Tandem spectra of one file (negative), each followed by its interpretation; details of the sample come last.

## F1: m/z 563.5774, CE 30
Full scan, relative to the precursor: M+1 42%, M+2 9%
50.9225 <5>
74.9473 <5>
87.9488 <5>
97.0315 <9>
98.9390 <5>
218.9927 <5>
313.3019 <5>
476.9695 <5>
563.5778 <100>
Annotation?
Likely inorganic or metal-containing ion. Confidence 0.65. RT 15.2 min.

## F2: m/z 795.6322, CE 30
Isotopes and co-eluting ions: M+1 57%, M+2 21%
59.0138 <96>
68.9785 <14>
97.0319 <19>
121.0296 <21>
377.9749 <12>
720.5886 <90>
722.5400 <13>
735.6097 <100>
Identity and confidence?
Losses from the precursor: C2H4O2 to 735.6097. Fragments with one fitting formula: 59.0138 C2H3O2-. Formula: undetermined. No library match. RT 15.2 min.

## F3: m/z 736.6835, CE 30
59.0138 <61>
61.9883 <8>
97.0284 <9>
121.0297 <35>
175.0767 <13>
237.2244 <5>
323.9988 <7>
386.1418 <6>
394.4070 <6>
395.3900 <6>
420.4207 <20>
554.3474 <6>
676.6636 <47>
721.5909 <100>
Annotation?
Tentative composition C46H90NO5-. Class: Sphingolipids. Confidence 0.86. The spectrum may be mixed. RT 15.2 min.
Peak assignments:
- 59.0138: C2H3O2-
- 121.0297: C7H5O2-
- 175.0767: C11H11O2-
- 394.4070: C26H52NO-
- 395.3900: C26H51O2-
- 420.4207: C28H54NO-
- 676.6636: C44H86NO3- (loss of C2H4O2)

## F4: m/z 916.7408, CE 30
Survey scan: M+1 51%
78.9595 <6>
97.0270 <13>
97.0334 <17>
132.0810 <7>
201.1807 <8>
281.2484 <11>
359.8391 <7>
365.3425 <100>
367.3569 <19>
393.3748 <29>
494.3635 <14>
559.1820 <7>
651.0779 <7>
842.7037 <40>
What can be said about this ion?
Probably PC O-42:1, C50H100NO7P, as [M+CH3COO]-. Confidence 0.80. RT 15.3 min.
Peak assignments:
- 78.9595: O3P-
- 132.0810: C9H10N-
- 281.2484: C18H33O2-
- 365.3425: C24H45O2-
- 367.3569: C24H47O2-
- 393.3748: C26H49O2-

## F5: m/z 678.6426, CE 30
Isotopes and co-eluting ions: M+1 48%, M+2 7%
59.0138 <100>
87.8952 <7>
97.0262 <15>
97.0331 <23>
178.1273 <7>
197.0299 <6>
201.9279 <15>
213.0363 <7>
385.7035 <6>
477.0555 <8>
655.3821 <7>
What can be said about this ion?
Fragments with one fitting formula: 59.0138 C2H3O2-. Formula candidates: C43H84NO4- 0.37. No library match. RT 15.3 min.

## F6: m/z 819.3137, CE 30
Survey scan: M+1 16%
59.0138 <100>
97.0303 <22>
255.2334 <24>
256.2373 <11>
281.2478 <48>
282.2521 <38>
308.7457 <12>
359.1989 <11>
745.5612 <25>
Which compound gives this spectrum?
Fragments with one fitting formula: 97.0303 C5H5O2-, 59.0138 C2H3O2-. Formula: undetermined. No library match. RT 15.3 min.

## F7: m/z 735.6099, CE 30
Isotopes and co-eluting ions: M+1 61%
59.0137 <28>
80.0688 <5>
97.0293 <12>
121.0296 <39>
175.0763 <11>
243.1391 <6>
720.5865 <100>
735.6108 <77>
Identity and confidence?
Formula candidates: C52H79O2- 0.71. Top candidate: [M-H]- of C52H80O2. If C52H79O2-: peaks explained: 243.1391 C16H19O2-, 175.0763 C11H11O2-, 121.0296 C7H5O2-, 97.0293 C5H5O2-, 59.0137 C2H3O2-. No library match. RT 15.3 min.

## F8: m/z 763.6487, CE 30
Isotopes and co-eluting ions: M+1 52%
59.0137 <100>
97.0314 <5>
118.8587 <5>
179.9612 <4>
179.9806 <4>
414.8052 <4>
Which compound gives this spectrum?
Tentative composition C47H87O7-. RT 15.3 min.
Peak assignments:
- 59.0137: C2H3O2-

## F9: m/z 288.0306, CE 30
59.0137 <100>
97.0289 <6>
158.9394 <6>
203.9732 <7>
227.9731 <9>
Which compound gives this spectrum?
Formula candidates: C9H10N3O6S- 0.87; C7H15NO7PS- 0.10. Top candidate: [M-H]- of C9H11N3O6S. If C9H10N3O6S-: assigned ions: 97.0289 C5H5O2-, 59.0137 C2H3O2-. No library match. The spectrum may be mixed. RT 15.4 min.

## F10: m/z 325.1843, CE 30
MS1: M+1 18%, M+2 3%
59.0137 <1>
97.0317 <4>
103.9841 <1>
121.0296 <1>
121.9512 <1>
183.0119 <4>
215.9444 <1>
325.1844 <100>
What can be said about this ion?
C18H29O3S-; most likely C18H30O3S as [M-H]-. No structure assigned. Class: Benzene and substituted derivatives. This scan alone may not settle the call. Confidence 0.92. RT 15.4 min.
Candidates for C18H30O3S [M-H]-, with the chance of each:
- 0.07 4-dodecan-3-ylbenzenesulfonic acid, CCCCCCCCCC(CC)c1ccc(S(=O)(=O)O)cc1
- 0.06 Dodecylbenzenesulfonic acid, CCCCCCCCCCCCc1ccc(S(=O)(=O)O)cc1
- 0.05 4-dodecan-2-ylbenzenesulfonic acid, CCCCCCCCCCC(C)c1ccc(S(=O)(=O)O)cc1
- 0.82 something else
Peak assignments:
- 59.0137: C2H3O2-
- 121.0296: C7H5O2-
- 183.0119: C8H7O3S-
- 325.1844: C18H29O3S- (precursor)

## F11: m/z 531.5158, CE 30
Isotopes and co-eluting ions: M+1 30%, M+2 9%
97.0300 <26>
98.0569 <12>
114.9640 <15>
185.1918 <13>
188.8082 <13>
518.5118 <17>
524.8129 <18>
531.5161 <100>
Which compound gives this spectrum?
Tentative composition C36H67O2-. RT 15.5 min.

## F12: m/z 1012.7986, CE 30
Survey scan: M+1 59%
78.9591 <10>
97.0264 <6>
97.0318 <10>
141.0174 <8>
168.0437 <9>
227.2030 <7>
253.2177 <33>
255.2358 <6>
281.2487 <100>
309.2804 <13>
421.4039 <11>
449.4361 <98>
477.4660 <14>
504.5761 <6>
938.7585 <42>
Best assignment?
Tentatively the lipid PC 48:2 (C56H108NO8P, [M+CH3COO]-). Confidence 0.93. RT 15.5 min.
Peak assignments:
- 78.9591: O3P-
- 168.0437: C4H11NO4P-
- 227.2030: C14H27O2-
- 253.2177: C16H29O2-
- 281.2487: C18H33O2-
- 309.2804: C20H37O2-
- 421.4039: C28H53O2-
- 449.4361: C30H57O2-
- 477.4660: C32H61O2-
- 938.7585: C55H105NO8P- (loss of C3H6O2)

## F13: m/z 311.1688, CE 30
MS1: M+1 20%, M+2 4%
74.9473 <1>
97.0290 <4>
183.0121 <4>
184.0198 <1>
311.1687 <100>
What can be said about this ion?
[M-H]- of C17H28O3S; a weak lead is 4-undecan-3-ylbenzenesulfonic acid, CCCCCCCCC(CC)c1ccc(S(=O)(=O)O)cc1 or something close to it. Class: Benzene and substituted derivatives. Confidence 0.51. RT 15.6 min.
Candidates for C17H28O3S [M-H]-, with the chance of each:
- 0.07 4-undecan-3-ylbenzenesulfonic acid, CCCCCCCCC(CC)c1ccc(S(=O)(=O)O)cc1
- 0.06 4-undecan-2-ylbenzenesulfonic acid, CCCCCCCCCC(C)c1ccc(S(=O)(=O)O)cc1
- 0.03 C11-LAS, CCCCCCC(CCCC)c1ccc(S(=O)(=O)O)cc1
- 0.84 something else
Peak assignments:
- 97.0290: C5H5O2-
- 183.0121: C8H7O3S-
- 184.0198: C8H8O3S-•
- 311.1687: C17H27O3S- (precursor)

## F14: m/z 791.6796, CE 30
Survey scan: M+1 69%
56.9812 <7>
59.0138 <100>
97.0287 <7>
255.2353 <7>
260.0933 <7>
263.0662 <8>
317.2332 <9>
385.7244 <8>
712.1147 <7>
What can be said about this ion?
Tentative composition C49H91O7-. RT 15.6 min.
Peak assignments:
- 59.0138: C2H3O2-
- 97.0287: C5H5O2-
- 317.2332: C17H33O5-

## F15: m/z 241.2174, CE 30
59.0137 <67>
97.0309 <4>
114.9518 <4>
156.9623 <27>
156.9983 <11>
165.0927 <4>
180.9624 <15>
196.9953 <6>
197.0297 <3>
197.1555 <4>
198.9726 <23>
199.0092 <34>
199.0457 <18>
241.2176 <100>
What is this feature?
C15H29O2-; most likely C15H30O2 as [M-H]-. No structure assigned. The spectrum may be mixed. RT 15.6 min.

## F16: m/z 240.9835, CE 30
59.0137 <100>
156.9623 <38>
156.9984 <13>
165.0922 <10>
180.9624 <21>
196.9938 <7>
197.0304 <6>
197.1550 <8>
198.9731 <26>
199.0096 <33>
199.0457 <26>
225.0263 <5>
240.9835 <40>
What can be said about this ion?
Formula: undetermined. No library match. The spectrum may be mixed. RT 15.6 min.

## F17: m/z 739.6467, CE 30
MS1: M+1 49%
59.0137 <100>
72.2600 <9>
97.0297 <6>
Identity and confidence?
Tentative composition C45H87O7-. Confidence 0.52. RT 15.7 min.
Peak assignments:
- 59.0137: C2H3O2-
- 97.0297: C5H5O2-

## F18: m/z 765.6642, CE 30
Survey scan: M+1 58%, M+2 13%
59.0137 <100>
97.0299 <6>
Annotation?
Tentative composition C47H89O7-. RT 15.7 min.
Peak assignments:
- 59.0137: C2H3O2-
- 97.0299: C5H5O2-

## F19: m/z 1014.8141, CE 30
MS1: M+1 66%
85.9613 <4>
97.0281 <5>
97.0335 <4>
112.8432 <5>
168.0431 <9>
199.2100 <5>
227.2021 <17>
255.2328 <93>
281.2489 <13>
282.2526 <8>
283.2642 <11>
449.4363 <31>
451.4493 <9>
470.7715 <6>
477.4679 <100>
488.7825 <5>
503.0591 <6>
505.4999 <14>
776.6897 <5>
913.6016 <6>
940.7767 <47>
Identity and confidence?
Tentative composition C58H113NO10P-. Confidence 0.68. RT 15.7 min.
Peak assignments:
- 168.0431: C4H11NO4P-
- 227.2021: C14H27O2-
- 255.2328: C16H31O2-
- 281.2489: C18H33O2-
- 283.2642: C18H35O2-
- 449.4363: C30H57O2-
- 451.4493: C30H59O2-
- 477.4679: C32H61O2-
- 505.4999: C34H65O2-
- 776.6897: C45H95NO6P-

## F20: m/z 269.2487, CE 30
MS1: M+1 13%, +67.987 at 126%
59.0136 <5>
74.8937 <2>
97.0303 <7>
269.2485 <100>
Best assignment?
Tentative composition C17H33O2-. RT 15.8 min.

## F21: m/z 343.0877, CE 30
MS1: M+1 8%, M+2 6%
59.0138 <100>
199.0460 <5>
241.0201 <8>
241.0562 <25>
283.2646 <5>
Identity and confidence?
Formula candidates: C11H19O12- 0.62; C12H15N4O8- 0.09. Top candidate: [M-H]- of C11H20O12. If C11H19O12-: fragment formulas: 241.0562 C7H13O9-, 241.0201 C6H9O10-, 199.0460 C5H11O8-, 59.0138 C2H3O2-. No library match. RT 15.8 min.

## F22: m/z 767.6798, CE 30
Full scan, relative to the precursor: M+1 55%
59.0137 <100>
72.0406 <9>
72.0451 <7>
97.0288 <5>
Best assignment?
Fragments with one fitting formula: 72.0451 C3H6NO-, 59.0137 C2H3O2-. Formula: undetermined. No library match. RT 15.9 min.

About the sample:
Source: Mus musculus
Mass spectrometer: Thermo Q Exactive Plus Orbitrap
Study design: Mouse N2A cells lacking Piezo1 were transfected with an empty tdTomato vector (mock), TMEM120A or TMEM120B. Lipid profiles were compared to test whether TMEM120A changes cellular lipid content, which could explain its inhibition of PIEZO2 channels.
Time: 48 hours after transfection
Method: negative ionization, reversed phase lipidomics
Material: Neuro2A cells
Strain: N2A Piezo1 knockout cell line
Sample: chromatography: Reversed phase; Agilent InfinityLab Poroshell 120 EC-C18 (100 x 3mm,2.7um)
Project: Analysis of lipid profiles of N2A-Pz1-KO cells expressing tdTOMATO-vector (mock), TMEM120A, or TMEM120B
